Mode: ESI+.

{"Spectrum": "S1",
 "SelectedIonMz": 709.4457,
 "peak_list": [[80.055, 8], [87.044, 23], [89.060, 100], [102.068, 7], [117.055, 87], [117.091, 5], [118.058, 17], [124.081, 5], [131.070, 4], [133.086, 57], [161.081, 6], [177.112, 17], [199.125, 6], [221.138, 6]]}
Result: By mass alone: 161.081 C7H13O4+, 133.086 C6H13O3+, 117.091 C6H13O2+, 117.055 C5H9O3+, 89.060 C4H9O2+, 87.044 C4H7O2+. Often a marker: 133.086 (polyethylene glycol unit), 89.060 (polyethylene glycol unit); isomers are possible. No formula scored well. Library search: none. RT = 371 s

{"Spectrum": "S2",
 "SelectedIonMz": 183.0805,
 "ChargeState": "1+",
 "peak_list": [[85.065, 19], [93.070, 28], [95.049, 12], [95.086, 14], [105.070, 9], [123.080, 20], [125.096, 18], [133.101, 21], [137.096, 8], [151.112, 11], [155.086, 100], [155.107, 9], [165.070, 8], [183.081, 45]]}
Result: Ion formula C13H11O+; adduct and structure open. RT = 397 s

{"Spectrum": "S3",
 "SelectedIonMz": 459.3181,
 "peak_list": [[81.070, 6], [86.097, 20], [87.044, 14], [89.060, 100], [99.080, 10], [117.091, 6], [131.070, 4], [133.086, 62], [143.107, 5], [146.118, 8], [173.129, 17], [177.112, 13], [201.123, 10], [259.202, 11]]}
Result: Best ion formula, uncertain: C22H43N4O6+. Estimated probability 0.56. RT = 370 s.
Peak assignments: 259.202 C13H27N2O3+; 201.123 C9H17N2O3+; 173.129 C8H17N2O2+; 146.118 C7H16NO2+; 143.107 C8H15O2+; 117.091 C6H13O2+; 99.080 C6H11O+; 87.044 C4H7O2+; 86.097 C5H12N+; 81.070 C6H9+

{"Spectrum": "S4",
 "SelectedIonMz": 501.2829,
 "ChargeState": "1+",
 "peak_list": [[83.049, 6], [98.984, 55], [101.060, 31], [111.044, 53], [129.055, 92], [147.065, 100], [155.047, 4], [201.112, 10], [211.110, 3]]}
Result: By mass alone: 147.065 C6H11O4+, 129.055 C6H9O3+, 111.044 C6H7O2+, 101.060 C5H9O2+, 83.049 C5H7O+. Ranked ion formulas (unconfirmed): C27H42NaO7+ 0.29; C24H46KO8+ 0.09. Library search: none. RT = 331 s

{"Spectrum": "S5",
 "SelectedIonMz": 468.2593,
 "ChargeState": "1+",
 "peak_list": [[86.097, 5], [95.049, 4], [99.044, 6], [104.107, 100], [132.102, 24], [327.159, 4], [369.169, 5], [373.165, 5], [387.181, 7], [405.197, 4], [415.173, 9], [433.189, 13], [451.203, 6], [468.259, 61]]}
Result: Best ion formula, uncertain: C24H38NO8+. This scan alone may not settle the call. Estimated probability 0.75. RT = 385 s.
Peak assignments: 468.259 precursor; 387.181 C22H27O6+ loss of C2H11NO2; 373.165 C21H25O6+ loss of C3H13NO2; 369.169 C22H25O5+ loss of C2H13NO3; 99.044 C5H7O2+; 95.049 C6H7O+

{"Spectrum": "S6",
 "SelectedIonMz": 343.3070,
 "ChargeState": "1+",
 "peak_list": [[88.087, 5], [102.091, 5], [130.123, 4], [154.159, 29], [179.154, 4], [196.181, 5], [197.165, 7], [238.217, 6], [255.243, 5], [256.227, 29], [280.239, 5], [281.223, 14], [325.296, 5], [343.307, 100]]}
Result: Precursor loses H2O to 325.296. Ranked ion formulas (unconfirmed): C18H39N4O2+ 0.88. If right, neutral C18H38N4O2, [M+H]+. Assuming C18H39N4O2+: peaks explained: 325.296 C18H37N4O+, 280.239 C16H30N3O+, 256.227 C15H30NO2+, 255.243 C15H31N2O+, 238.217 C15H28NO+, 197.165 C11H21N2O+, 196.181 C11H22N3+, 179.154 C11H19N2+, 154.159 C10H20N+, 130.123 C7H16NO+, 102.091 C5H12NO+, 88.087 C3H10N3+. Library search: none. RT = 359 s

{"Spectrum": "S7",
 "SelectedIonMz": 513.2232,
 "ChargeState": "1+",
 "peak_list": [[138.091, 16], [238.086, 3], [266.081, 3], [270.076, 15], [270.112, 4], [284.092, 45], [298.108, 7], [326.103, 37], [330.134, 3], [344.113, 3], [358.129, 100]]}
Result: Ranked ion formulas (unconfirmed): C27H33N2O8+ 0.74. Assuming C27H33N2O8+: fragment formulas: 358.129 C19H20NO6+, 326.103 C18H16NO5+, 298.108 C17H16NO4+, 284.092 C16H14NO4+, 270.076 C15H12NO4+, 138.091 C8H12NO+. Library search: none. RT = 369 s

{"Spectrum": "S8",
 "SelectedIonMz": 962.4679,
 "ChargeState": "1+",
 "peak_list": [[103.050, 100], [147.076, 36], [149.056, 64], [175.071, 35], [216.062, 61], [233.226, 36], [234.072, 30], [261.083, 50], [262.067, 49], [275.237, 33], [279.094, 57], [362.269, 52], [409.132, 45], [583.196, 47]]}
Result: By mass alone: 147.076 C5H11N2O3+, 103.050 C3H7N2O2+. No formula scored well. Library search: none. RT = 464 s

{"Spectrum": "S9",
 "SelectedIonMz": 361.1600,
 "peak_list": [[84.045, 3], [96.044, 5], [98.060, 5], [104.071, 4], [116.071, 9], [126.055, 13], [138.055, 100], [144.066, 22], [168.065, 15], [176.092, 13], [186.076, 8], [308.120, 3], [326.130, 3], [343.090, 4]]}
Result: Best ion formula, uncertain: C15H25N2O8+. Estimated probability 0.62. RT = 229 s.
Peak assignments: 186.076 C8H12NO4+ loss of C7H13NO4; 176.092 C7H14NO4+ loss of C8H11NO4; 168.065 C8H10NO3+ loss of C7H15NO5; 144.066 C6H10NO3+; 138.055 C7H8NO2+; 126.055 C6H8NO2+; 116.071 C5H10NO2+; 98.060 C5H8NO+; 96.044 C5H6NO+
Ranked candidates: COC(=O)C(C)NC(=O)C(C)OC1C(O)C2COC(O2)C1NC(C)=O as [M+H]+ (in silico), p=9%; COC(=O)C(C)NC(=O)C(C)OC1C(O)C(CO)OC(O)C1NC(C)=O as [M+H-H2O]+ (in silico), p=4%; not listed, p=87%

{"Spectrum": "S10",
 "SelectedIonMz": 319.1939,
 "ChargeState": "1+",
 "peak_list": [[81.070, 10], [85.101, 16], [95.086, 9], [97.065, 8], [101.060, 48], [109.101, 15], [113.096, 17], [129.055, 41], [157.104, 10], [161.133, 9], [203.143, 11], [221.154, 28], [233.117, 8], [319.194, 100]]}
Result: Ranked ion formulas (unconfirmed): C16H31O4S+ 0.61. If right, neutral C16H30O4S, [M+H]+. Assuming C16H31O4S+: main product ions: 221.154 C14H21O2+, 203.143 C14H19O+, 161.133 C12H17+, 157.104 C9H17S+, 129.055 C6H9O3+, 113.096 C7H13O+, 109.101 C8H13+, 101.060 C5H9O2+, 97.065 C6H9O+, 95.086 C7H11+, 85.101 C6H13+, 81.070 C6H9+. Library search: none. RT = 296 s

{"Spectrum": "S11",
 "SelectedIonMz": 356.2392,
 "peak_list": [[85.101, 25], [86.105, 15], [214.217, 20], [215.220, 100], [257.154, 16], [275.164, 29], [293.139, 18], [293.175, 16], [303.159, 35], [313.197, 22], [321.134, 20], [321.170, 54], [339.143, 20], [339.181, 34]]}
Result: Precursor loses C2H8NO4P to 215.220. By mass alone: 85.101 C6H13+. No formula scored well. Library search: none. RT = 411 s

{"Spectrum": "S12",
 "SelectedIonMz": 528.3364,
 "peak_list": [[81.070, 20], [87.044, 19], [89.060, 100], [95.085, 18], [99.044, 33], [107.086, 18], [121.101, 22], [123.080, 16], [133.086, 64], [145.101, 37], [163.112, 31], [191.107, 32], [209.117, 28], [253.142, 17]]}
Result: Best ion formula, uncertain: C24H50NO11+. Estimated probability 0.52. RT = 450 s.
Peak assignments: 209.117 C12H17O3+; 191.107 C12H15O2+; 163.112 C11H15O+; 145.101 C11H13+; 133.086 C6H13O3+; 123.080 C8H11O+; 121.101 C9H13+; 107.086 C8H11+; 99.044 C5H7O2+; 95.085 C7H11+; 89.060 C4H9O2+; 87.044 C4H7O2+; 81.070 C6H9+

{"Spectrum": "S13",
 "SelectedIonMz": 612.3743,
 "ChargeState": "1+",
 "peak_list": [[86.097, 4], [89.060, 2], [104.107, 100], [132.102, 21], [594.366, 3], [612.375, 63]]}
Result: Best ion formula, uncertain: C32H54NO10+. This spectrum alone may not be enough to confirm it. Estimated probability 0.59. RT = 416 s

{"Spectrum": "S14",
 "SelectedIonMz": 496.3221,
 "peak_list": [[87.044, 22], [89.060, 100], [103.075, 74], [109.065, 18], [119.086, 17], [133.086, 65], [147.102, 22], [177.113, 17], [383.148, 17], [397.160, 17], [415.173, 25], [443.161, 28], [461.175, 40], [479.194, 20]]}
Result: By mass alone: 147.102 C7H15O3+, 133.086 C6H13O3+, 119.086 C9H11+, 109.065 C7H9O+, 103.075 C5H11O2+, 89.060 C4H9O2+, 87.044 C4H7O2+. Often a marker: 133.086 (polyethylene glycol unit), 89.060 (polyethylene glycol unit); isomers are possible. No formula scored well. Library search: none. RT = 360 s

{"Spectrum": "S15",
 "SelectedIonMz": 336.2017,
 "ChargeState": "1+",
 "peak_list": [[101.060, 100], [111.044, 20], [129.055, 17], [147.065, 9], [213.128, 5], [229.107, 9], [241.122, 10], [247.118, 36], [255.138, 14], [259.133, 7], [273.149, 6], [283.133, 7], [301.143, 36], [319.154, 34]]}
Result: C15H30NO7+; most likely C15H26O7 as [M+NH4]+. No structure assigned. This scan alone may not settle the call. Estimated probability 0.92. RT = 428 s.
Peak assignments: 247.118 C11H19O6+ loss of C4H11NO; 147.065 C6H11O4+ loss of C9H19NO3; 129.055 C6H9O3+; 111.044 C6H7O2+; 101.060 C5H9O2+

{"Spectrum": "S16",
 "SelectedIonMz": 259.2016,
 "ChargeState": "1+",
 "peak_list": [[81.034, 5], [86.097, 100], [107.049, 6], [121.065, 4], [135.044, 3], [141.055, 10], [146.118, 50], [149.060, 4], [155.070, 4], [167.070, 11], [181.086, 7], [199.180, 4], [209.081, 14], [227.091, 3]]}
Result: Likely Leu-leu-ome, COC(=O)C(CC(C)C)NC(=O)C(N)CC(C)C or a close isomer (C13H26N2O3, [M+H]+). Estimated probability 0.74. RT = 298 s.
Peak assignments: 146.118 C7H16NO2+ loss of C6H11NO; 141.055 C7H9O3+ loss of C6H18N2; 107.049 C7H7O+ loss of C6H20N2O2; 86.097 C5H12N+ loss of C8H15NO3; 81.034 C5H5O+ loss of C8H22N2O2
Ranked candidates for C13H26N2O3 [M+H]+: Leu-leu-ome, COC(=O)C(CC(C)C)NC(=O)C(N)CC(C)C, p=49%; not listed, p=51%

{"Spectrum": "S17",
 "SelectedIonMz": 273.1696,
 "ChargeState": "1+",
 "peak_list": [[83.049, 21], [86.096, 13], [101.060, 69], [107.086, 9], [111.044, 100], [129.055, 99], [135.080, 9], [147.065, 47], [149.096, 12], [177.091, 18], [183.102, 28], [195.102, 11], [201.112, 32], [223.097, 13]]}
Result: By mass alone: 147.065 C6H11O4+, 129.055 C6H9O3+, 111.044 C6H7O2+, 107.086 C8H11+, 101.060 C5H9O2+, 86.096 C5H12N+, 83.049 C5H7O+. No formula scored well. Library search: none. RT = 334 s

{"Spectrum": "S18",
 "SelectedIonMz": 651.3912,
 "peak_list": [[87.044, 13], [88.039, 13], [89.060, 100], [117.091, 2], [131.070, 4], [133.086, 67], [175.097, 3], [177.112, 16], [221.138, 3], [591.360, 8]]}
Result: By mass alone: 133.086 C6H13O3+, 89.060 C4H9O2+, 88.039 C3H6NO2+, 87.044 C4H7O2+. Often a marker: 133.086 (polyethylene glycol unit), 89.060 (polyethylene glycol unit); isomers are possible. Ranked ion formulas (unconfirmed): C27H59N2O15+ 0.14. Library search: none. RT = 284 s

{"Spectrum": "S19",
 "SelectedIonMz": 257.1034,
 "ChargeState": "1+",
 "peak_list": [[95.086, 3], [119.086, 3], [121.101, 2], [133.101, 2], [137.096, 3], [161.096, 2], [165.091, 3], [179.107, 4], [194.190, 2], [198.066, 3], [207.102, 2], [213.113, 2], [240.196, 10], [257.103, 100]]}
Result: Best ion formula, uncertain: C13H13N4O2+. This spectrum alone may not be enough to confirm it. RT = 421 s

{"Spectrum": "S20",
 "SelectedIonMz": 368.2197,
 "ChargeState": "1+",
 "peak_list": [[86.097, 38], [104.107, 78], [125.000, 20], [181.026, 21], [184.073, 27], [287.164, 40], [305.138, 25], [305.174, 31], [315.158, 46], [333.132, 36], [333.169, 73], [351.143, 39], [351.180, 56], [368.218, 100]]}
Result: By mass alone: 104.107 C5H14NO+, 86.097 C5H12N+. Often a marker: 104.107 (choline); isomers are possible. No formula scored well. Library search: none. RT = 397 s

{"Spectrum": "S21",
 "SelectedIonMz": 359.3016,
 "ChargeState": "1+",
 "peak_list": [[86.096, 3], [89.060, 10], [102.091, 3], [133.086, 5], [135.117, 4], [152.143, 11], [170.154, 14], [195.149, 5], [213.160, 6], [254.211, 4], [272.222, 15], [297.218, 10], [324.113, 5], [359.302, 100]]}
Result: By mass alone: 170.154 C10H20NO+, 152.143 C10H18N+, 135.117 C10H15+, 133.086 C6H13O3+, 102.091 C5H12NO+, 89.060 C4H9O2+, 86.096 C5H12N+. Often a marker: 133.086 (polyethylene glycol unit), 89.060 (polyethylene glycol unit), 86.096 (leucine or isoleucine immonium); isomers are possible. No formula scored well. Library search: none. RT = 229 s

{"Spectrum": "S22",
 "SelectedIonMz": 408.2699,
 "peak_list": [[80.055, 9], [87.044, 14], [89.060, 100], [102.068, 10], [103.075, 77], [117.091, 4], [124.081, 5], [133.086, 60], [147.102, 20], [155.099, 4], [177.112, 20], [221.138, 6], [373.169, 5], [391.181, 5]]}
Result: By mass alone: 147.102 C7H15O3+, 133.086 C6H13O3+, 103.075 C5H11O2+, 89.060 C4H9O2+, 87.044 C4H7O2+. Often a marker: 133.086 (polyethylene glycol unit), 89.060 (polyethylene glycol unit); isomers are possible. No formula scored well. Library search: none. RT = 337 s

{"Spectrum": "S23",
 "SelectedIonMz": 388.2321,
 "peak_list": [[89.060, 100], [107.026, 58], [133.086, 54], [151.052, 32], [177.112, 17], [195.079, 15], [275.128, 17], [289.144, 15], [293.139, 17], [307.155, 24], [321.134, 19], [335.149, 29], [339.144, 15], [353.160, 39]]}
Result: Best ion formula, uncertain: C19H34NO7+. This scan alone may not settle the call. RT = 375 s

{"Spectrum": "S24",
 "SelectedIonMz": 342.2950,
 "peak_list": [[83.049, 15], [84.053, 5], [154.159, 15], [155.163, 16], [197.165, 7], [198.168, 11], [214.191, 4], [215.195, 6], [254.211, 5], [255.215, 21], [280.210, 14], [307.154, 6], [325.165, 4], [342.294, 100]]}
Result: Best ion formula, uncertain: C18H37N4O2+. The selected precursor is its M+1 isotope peak. RT = 367 s

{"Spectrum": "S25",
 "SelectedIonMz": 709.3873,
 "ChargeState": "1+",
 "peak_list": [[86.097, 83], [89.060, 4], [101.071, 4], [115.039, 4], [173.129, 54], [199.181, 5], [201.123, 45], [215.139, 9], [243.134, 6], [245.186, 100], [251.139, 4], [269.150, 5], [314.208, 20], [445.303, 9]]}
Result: By mass alone: 173.129 C8H17N2O2+, 86.097 C5H12N+. Often a marker: 86.097 (leucine or isoleucine immonium); isomers are possible. No formula scored well. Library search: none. RT = 318 s

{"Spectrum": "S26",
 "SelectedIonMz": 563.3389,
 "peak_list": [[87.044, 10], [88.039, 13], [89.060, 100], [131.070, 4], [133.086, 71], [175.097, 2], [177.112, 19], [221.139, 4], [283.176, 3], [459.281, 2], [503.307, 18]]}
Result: C23H51N2O13+; most likely C23H47NO13 as [M+NH4]+. No structure assigned. Estimated probability 0.87. RT = 271 s.
Peak assignments: 503.307 C22H47O12+ loss of CH4N2O; 177.112 C8H17O4+; 133.086 C6H13O3+; 89.060 C4H9O2+; 88.039 C3H6NO2+; 87.044 C4H7O2+
Ranked candidates for C23H47NO13 [M+NH4]+: NC(=O)OCCOCCOCCOCCOCCOCCOCCOCCOCCOCCOCCO (in silico), p=21%; not listed, p=79%

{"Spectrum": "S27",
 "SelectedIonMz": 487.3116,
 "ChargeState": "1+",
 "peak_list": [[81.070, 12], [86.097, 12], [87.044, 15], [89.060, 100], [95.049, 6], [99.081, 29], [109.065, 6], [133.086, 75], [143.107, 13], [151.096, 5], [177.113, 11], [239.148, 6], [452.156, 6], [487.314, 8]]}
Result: By mass alone: 151.096 C6H15O4+, 143.107 C8H15O2+, 133.086 C6H13O3+, 109.065 C7H9O+, 99.081 C6H11O+, 95.049 C6H7O+, 89.060 C4H9O2+, 87.044 C4H7O2+, 86.097 C5H12N+, 81.070 C6H9+. Often a marker: 133.086 (polyethylene glycol unit), 89.060 (polyethylene glycol unit); isomers are possible. No formula scored well. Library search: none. RT = 310 s

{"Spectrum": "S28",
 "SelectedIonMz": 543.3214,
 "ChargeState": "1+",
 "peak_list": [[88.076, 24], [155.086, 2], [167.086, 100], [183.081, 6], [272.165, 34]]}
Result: Best ion formula, uncertain: C34H43N2O4+. Estimated probability 0.69. RT = 399 s.
Peak assignments: 272.165 C17H22NO2+; 183.081 C13H11O+; 167.086 C13H11+; 88.076 C4H10NO+
Ranked candidates for C17H21NO2 [2M+H]+: Diphenhydramine-N-oxide, C[N+](C)([O-])CCOC(c1ccccc1)c1ccccc1, p=30%; not listed, p=70%

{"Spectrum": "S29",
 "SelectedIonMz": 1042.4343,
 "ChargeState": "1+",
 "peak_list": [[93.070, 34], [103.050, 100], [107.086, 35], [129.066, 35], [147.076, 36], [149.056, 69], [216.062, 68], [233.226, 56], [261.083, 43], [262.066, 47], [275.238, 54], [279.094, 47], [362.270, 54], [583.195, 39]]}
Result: By mass alone: 147.076 C5H11N2O3+, 129.066 C5H9N2O2+, 107.086 C8H11+, 103.050 C3H7N2O2+, 93.070 C7H9+. No formula scored well. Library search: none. RT = 425 s

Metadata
Source given for the study: environmental samples
MS platform: Q Exactive
Study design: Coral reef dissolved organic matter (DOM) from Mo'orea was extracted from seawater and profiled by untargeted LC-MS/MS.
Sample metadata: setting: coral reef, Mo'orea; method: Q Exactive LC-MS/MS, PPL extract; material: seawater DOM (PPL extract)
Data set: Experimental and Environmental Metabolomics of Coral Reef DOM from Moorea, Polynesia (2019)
